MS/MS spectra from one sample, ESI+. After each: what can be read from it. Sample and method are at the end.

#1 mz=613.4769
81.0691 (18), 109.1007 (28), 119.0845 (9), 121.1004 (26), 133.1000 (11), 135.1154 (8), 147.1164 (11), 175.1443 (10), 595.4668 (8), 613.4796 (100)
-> C39H65O5+; most likely C39H64O5 as [M+H]+. No structure assigned. A better scan would help confirm this. Estimated probability 0.80. Retention time: 23.4 min.
Peak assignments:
- 613.4796 C39H65O5+ precursor
- 595.4668 C39H63O4+ (loss of H2O)
- 147.1164 C11H15+
- 135.1154 C10H15+
- 133.1000 C10H13+
- 121.1004 C9H13+
- 119.0845 C9H11+
- 109.1007 C8H13+
- 81.0691 C6H9+

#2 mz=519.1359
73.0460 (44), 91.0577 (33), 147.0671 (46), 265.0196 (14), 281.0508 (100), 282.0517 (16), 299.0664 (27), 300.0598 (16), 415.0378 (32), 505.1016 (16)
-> Reads as siloxane background ion. A better scan would help confirm this. Estimated probability 0.93. Retention time: 25.2 min.

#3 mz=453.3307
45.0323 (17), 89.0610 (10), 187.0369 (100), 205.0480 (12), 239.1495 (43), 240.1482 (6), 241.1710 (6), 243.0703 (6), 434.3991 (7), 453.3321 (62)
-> Ion formula probably C23H50O6P+. A better scan would help confirm this. Estimated probability 0.75. Retention time: 26.8 min.
Ranked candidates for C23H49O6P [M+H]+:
- 2-ethoxyethyl nonadecoxy hydrogen phosphate, CCCCCCCCCCCCCCCCCCCOOP(=O)(O)OCCOCC (0.06)
- 2-(2-nonadecoxyethoxy)ethyl dihydrogen phosphate, CCCCCCCCCCCCCCCCCCCOCCOCCOP(=O)(O)O (0.04)
- not listed (0.90)
Peak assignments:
- 453.3321 C23H50O6P+ precursor
- 187.0369 C4H12O6P+
- 45.0323 C2H5O+

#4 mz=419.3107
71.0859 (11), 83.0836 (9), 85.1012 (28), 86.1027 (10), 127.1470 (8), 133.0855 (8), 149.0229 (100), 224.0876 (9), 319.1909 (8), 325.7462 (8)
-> C26H43O4+; most likely C26H42O4 as [M+H]+. No structure assigned. Estimated probability 0.93. Retention time: 23.7 min.
Ranked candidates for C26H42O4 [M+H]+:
- Diisononyl phthalate, CC(C)CCCCCCOC(=O)c1ccccc1C(=O)OCCCCCCC(C)C (0.30)
- Bis(3,5,5-trimethylhexyl) phthalate, CC(CCOC(=O)c1ccccc1C(=O)OCCC(C)CC(C)(C)C)CC(C)(C)C (0.06)
- Dinonyl phthalate, CCCCCCCCCOC(=O)c1ccccc1C(=O)OCCCCCCCCC (0.05)
- not listed (0.59)
Peak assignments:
- 319.1909 C19H27O4+
- 149.0229 C8H5O3+
- 127.1470 C9H19+
- 85.1012 C6H13+
- 71.0859 C5H11+

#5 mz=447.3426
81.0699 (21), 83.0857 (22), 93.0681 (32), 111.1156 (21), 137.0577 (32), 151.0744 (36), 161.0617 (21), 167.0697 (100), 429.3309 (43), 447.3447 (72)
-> Ion formula probably C28H47O4+. A better scan would help confirm this. Estimated probability 0.89. Retention time: 25.3 min.
Peak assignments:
- 447.3447 C28H47O4+ precursor
- 167.0697 C9H11O3+
- 151.0744 C9H11O2+
- 111.1156 C8H15+
- 83.0857 C6H11+
- 81.0699 C6H9+

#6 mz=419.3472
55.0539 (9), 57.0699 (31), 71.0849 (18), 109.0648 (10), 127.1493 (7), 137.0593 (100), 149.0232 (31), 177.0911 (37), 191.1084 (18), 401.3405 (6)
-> C27H47O3+; most likely C27H46O3 as [M+H]+. No structure assigned. Class: Prenol lipids. Estimated probability 0.84. Retention time: 25.6 min.
Ranked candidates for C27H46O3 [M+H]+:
- Cc1cc(O)cc2c1OC(C)(CCCC(C)CCCC(C)CCCC(C)CO)CC2 (0.10)
- not listed (0.90)
Peak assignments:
- 401.3405 C27H45O2+ (loss of H2O)
- 177.0911 C11H13O2+
- 137.0593 C8H9O2+
- 109.0648 C7H9O+
- 71.0849 C5H11+
- 57.0699 C4H9+
- 55.0539 C4H7+

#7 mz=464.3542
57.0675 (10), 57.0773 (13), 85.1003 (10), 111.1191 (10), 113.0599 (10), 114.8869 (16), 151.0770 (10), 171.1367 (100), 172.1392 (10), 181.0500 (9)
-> Tentatively Tetraethylene glycol di(2-ethylhexanoate), CCCCC(CC)C(=O)OCCOCCOCCOCCOC(=O)C(CC)CCCC or a related isomer (C24H46O7, [M+NH4]+). Estimated probability 0.56. Retention time: 24.1 min.
Ranked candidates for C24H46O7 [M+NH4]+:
- Tetraethylene glycol di(2-ethylhexanoate), CCCCC(CC)C(=O)OCCOCCOCCOCCOC(=O)C(CC)CCCC (0.45)
- not listed (0.55)
Peak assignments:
- 181.0500 C9H9O4+
- 171.1367 C10H19O2+
- 113.0599 C6H9O2+
- 85.1003 C6H13+

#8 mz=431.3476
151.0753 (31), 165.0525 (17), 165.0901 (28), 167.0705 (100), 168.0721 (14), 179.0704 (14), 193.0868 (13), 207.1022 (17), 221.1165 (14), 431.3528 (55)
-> Ion formula probably C28H47O3+. Estimated probability 0.72. Retention time: 26.8 min.
Ranked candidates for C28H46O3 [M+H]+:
- CC1=C(C)C2=C(CCC(C)(CCCC(C)CCCC(C)CCCC(C)C)O2)C(=O)C1=O (0.11)
- CC(=CCC1=C(O)C(C)=C(C)C(=O)C1=O)CCCC(C)CCCC(C)CCCC(C)C (0.06)
- Cc1c(O)cc2c(c1C)OC(C)(CCCC(C)CCCC(C)CCCC(C)C)CC2=O (0.05)
- Cc1c(O)cc2c(c1C=O)OC(C)(CCCC(C)CCCC(C)CCCC(C)C)CC2 (0.03)
- not listed (0.75)
Peak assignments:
- 431.3528 C28H47O3+ precursor
- 221.1165 C13H17O3+
- 207.1022 C12H15O3+
- 193.0868 C11H13O3+
- 179.0704 C10H11O3+
- 167.0705 C9H11O3+
- 165.0901 C10H13O2+
- 151.0753 C9H11O2+

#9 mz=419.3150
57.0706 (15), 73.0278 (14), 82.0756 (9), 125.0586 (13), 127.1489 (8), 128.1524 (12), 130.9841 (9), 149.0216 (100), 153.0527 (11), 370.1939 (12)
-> The ion is C26H43O4+. A better scan would help confirm this. Some main peaks are unassigned, so the spectrum may be mixed. Retention time: 25.1 min.

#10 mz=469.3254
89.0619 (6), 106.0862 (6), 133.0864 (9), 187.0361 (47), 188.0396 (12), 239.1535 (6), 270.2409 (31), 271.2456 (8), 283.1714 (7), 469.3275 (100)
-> The ion is C28H46NaO4+. Another ion of the same compound would help confirm this. Retention time: 25.7 min.

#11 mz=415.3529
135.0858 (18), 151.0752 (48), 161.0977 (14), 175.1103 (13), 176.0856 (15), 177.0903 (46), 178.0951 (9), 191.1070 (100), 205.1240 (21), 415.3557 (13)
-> Ion formula probably C28H47O2+. A better scan would help confirm this. Estimated probability 0.90. Retention time: 26.3 min.
Ranked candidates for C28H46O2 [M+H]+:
- CC(C)=CCCC(C)CCCC(C)CCCC1(C)CCc2c(C)c(O)cc(C)c2O1 (0.07)
- CC(=CCCC(C)CCCC1(C)CCc2cc(O)c(C)c(C)c2O1)CCCC(C)C (0.07)
- CC(C)=CCCC(C)CCCC(C)CCCC1(C)CCc2cc(O)c(C)c(C)c2O1 (0.06)
- CC(=CCCC(C)CCCC1(C)CCc2c(C)c(O)cc(C)c2O1)CCCC(C)C (0.06)
- CC(=CCC1=CC(=O)C(C)=C(C)C1=O)CCCC(C)CCCC(C)CCCC(C)C (0.05)
- not listed (0.69)
Peak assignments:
- 415.3557 C28H47O2+ precursor
- 191.1070 C12H15O2+
- 177.0903 C11H13O2+
- 175.1103 C12H15O+
- 151.0752 C9H11O2+

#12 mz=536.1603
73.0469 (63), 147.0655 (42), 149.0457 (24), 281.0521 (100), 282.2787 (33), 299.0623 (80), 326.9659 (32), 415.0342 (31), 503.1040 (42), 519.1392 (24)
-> Formula: undetermined. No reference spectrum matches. Retention time: 26.2 min.

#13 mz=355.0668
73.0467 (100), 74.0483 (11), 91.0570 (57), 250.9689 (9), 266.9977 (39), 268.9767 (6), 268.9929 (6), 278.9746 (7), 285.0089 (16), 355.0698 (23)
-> Reads as siloxane background ion. Estimated probability 0.95. Retention time: 26.8 min.

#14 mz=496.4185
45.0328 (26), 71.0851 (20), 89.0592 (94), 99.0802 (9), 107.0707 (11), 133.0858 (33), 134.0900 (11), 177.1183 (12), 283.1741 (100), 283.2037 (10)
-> Ion formula probably C26H58NO7+. Estimated probability 0.66. Retention time: 24.1 min.
Ranked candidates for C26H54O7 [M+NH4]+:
- 3,6,9,12,15,18-Hexaoxadotriacontan-1-ol, CCCCCCCCCCCCCCOCCOCCOCCOCCOCCOCCO (0.32)
- not listed (0.68)
Peak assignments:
- 283.1741 C12H27O7+
- 107.0707 C4H11O3+
- 99.0802 C6H11O+
- 71.0851 C5H11+
- 45.0328 C2H5O+

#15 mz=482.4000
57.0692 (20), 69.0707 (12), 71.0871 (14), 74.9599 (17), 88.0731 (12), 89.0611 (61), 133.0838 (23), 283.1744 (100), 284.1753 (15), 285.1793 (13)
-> Low-mass fragments fit 69.0707 C5H9+, 57.0692 C4H9+. Formula: undetermined. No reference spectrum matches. Retention time: 26.4 min.

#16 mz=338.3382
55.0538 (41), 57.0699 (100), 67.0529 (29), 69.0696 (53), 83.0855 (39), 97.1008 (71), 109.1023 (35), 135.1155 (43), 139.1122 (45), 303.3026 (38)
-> C22H44NO+; most likely C22H43NO as [M+H]+. No structure assigned. A better scan would help confirm this. Estimated probability 0.90. Retention time: 23.4 min.
Peak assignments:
- 303.3026 C22H39+ (loss of H2O + NH3)
- 139.1122 C9H15O+
- 135.1155 C10H15+
- 97.1008 C7H13+
- 83.0855 C6H11+
- 69.0696 C5H9+
- 67.0529 C5H7+
- 57.0699 C4H9+
- 55.0538 C4H7+

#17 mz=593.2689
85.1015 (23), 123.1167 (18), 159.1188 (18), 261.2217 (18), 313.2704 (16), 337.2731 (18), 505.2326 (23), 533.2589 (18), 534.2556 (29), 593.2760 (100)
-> Ion formula probably C35H37N4O5+. A better scan would help confirm this. Retention time: 25.6 min.

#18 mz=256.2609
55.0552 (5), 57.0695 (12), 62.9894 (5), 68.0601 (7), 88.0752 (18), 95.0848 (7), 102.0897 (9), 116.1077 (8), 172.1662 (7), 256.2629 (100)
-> C16H34NO+; most likely C16H33NO as [M+H]+. No structure assigned. Retention time: 23.3 min.

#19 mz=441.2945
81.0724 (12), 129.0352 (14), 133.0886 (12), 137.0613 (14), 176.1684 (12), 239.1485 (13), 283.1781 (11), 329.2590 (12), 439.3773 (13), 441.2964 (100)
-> Ion formula probably C26H42NaO4+. A better scan would help confirm this. Some main peaks are unassigned, so the spectrum may be mixed. Retention time: 26.9 min.

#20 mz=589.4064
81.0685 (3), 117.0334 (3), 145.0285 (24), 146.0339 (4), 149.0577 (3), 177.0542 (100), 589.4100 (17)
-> Ion formula probably C35H57O7+. Estimated probability 0.80. Retention time: 26.8 min.
Peak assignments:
- 589.4100 C35H57O7+ precursor
- 177.0542 C10H9O3+
- 145.0285 C9H5O2+

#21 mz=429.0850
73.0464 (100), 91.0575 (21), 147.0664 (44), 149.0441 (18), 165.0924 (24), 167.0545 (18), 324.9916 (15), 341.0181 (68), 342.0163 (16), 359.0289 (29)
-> Reads as siloxane background ion. Estimated probability 0.95. Retention time: 26.3 min.

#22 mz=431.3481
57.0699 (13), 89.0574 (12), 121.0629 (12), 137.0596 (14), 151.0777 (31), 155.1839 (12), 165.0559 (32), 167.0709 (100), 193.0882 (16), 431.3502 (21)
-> The ion is C28H47O3+. A better scan would help confirm this. Retention time: 25.5 min.

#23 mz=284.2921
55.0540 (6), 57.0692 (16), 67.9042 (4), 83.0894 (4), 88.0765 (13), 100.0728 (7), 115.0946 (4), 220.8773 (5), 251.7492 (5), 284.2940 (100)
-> Ion formula probably C18H38NO+. Retention time: 25.7 min.

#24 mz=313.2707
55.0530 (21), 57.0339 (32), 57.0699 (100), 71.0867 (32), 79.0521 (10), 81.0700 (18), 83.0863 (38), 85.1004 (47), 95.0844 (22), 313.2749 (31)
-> Ion formula probably C19H37O3+. Estimated probability 0.80. Retention time: 23.9 min.
Peak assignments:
- 313.2749 C19H37O3+ precursor
- 95.0844 C7H11+
- 85.1004 C6H13+
- 83.0863 C6H11+
- 81.0700 C6H9+
- 57.0699 C4H9+
- 57.0339 C3H5O+
- 55.0530 C4H7+

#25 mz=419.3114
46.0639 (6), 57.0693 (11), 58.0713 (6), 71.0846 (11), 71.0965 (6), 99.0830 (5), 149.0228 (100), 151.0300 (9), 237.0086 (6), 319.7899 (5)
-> Ion formula probably C26H43O4+. Class: Benzene and substituted derivatives. Estimated probability 0.89. Retention time: 24.6 min.
Ranked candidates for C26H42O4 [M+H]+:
- Diisononyl phthalate, CC(C)CCCCCCOC(=O)c1ccccc1C(=O)OCCCCCCC(C)C (0.21)
- Octyl decyl phthalate, CCCCCCCCCCOC(=O)c1ccccc1C(=O)OCCCCCCCC (0.04)
- Dinonyl phthalate, CCCCCCCCCOC(=O)c1ccccc1C(=O)OCCCCCCCCC (0.03)
- not listed (0.72)
Peak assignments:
- 149.0228 C8H5O3+
- 71.0846 C5H11+
- 57.0693 C4H9+

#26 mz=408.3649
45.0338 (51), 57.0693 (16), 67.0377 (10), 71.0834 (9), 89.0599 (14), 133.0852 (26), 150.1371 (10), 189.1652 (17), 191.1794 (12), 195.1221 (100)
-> C22H50NO5+; most likely C22H46O5 as [M+NH4]+. No structure assigned. Class: Organooxygen compounds. A better scan would help confirm this. Estimated probability 0.78. Retention time: 24.3 min.
Ranked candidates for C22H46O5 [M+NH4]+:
- 2-[2-[2-(2-tetradecoxyethoxy)ethoxy]ethoxy]ethanol, CCCCCCCCCCCCCCOCCOCCOCCOCCO (0.24)
- not listed (0.76)
Peak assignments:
- 195.1221 C8H19O5+
- 191.1794 C14H23+
- 57.0693 C4H9+
- 45.0338 C2H5O+

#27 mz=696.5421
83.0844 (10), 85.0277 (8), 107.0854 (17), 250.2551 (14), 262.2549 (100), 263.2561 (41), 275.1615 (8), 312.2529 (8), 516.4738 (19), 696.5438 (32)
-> The ion is C40H74NO8+. Retention time: 25.8 min.

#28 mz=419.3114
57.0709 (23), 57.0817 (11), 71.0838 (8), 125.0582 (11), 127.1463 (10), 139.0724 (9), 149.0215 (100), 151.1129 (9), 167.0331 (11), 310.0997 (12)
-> The ion is C26H43O4+. A better scan would help confirm this. Some main peaks are unassigned, so the spectrum may be mixed. Retention time: 25.5 min.

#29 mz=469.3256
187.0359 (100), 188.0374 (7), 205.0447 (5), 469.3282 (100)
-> Ion formula probably C30H45O4+. A better scan would help confirm this. Retention time: 25.3 min.

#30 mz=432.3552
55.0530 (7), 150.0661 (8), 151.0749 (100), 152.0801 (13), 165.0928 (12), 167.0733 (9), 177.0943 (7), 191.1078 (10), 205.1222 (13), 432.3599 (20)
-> Ion formula probably C28H47O3+. What was isolated is the M+1 isotope of that ion. Estimated probability 0.50. Retention time: 26.5 min.

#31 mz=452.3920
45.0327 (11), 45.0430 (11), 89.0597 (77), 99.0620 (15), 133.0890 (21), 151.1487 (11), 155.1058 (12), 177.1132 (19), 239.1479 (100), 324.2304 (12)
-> Ion formula probably C24H54NO6+. Estimated probability 0.58. Retention time: 24.4 min.
Peak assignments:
- 239.1479 C10H23O6+
- 155.1058 C9H15O2+
- 151.1487 C11H19+
- 45.0327 C2H5O+

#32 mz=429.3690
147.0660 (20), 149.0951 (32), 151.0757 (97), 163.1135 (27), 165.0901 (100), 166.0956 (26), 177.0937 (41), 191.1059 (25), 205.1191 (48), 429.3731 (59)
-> Ion formula probably C29H49O2+. Retention time: 26.5 min.

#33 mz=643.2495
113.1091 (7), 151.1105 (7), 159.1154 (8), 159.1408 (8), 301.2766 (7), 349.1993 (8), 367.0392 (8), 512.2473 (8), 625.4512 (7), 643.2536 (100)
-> Ion formula probably C36H36N4NaO6+. Another ion of the same compound would help confirm this. Retention time: 25.2 min.

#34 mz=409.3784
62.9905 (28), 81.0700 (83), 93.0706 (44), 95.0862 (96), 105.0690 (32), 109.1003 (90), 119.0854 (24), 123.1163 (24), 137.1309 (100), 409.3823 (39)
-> C30H49+; most likely C30H50O as [M+H-H2O]+. No structure assigned. A better scan would help confirm this. Estimated probability 0.78. Retention time: 26.7 min.
Peak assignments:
- 409.3823 C30H49+ precursor
- 137.1309 C10H17+
- 123.1163 C9H15+
- 119.0854 C9H11+
- 109.1003 C8H13+
- 105.0690 C8H9+
- 95.0862 C7H11+
- 93.0706 C7H9+
- 81.0700 C6H9+

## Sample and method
Mass spectrometer: Bruker Daltonics maXis series
Study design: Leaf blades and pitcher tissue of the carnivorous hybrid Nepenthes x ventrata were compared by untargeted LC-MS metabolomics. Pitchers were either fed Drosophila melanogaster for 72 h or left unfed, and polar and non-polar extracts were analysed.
Run type: pooled QC
Method: diluted 1:10 injection, positive mode
Title: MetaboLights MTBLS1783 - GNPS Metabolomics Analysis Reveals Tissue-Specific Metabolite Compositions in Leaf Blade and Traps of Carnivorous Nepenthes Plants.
Tags: GNPS Metabolomics MetaboLights
MassIVE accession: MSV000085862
